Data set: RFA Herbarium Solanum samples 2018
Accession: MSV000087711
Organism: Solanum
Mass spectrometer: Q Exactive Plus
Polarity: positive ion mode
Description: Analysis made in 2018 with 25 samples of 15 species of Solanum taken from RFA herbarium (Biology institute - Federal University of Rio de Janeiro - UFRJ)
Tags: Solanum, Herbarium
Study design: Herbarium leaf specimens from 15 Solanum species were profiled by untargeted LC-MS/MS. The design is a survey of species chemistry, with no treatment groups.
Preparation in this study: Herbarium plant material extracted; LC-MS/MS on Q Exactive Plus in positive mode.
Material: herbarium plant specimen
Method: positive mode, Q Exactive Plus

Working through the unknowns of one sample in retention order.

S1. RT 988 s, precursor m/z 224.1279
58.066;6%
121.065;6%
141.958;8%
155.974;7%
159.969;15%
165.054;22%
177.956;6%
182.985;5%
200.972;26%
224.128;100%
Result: Tentative composition C12H18NO3+.

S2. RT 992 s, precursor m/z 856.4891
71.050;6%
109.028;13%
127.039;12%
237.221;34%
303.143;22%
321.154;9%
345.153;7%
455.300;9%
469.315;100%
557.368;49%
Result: By mass alone: 127.039 C6H7O3+, 109.028 C6H5O2+.

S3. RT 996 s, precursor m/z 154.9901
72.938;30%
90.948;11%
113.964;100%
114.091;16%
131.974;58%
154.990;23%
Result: Likely inorganic or metal-containing ion.

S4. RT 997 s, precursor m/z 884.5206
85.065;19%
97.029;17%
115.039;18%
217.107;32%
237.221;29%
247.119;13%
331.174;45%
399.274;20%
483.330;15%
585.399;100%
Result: Likely formula C42H74O18 ([M+NH4]+, ion C42H78NO18+).
Peak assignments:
85.065 C5H9O+
97.029 C5H5O2+
115.039 C5H7O3+
217.107 C10H17O5+
237.221 C16H29O+
331.174 C16H27O7+
399.274 C22H39O6+
483.330 C27H47O7+
585.399 C32H57O9+

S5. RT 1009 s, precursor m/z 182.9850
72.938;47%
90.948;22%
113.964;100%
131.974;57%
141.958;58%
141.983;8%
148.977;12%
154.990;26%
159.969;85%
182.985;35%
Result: Likely inorganic or metal-containing ion.

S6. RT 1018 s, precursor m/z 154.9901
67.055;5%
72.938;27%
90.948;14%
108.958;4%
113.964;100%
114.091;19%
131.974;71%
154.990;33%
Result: Likely inorganic or metal-containing ion.

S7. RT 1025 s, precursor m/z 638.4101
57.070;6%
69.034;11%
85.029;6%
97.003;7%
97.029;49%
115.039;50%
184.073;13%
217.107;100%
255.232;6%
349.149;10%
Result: By mass alone: 115.039 C5H7O3+, 97.029 C5H5O2+, 85.029 C4H5O2+, 69.034 C4H5O+.

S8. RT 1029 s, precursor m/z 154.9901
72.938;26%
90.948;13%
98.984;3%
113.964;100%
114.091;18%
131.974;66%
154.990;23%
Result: Likely inorganic or metal-containing ion.
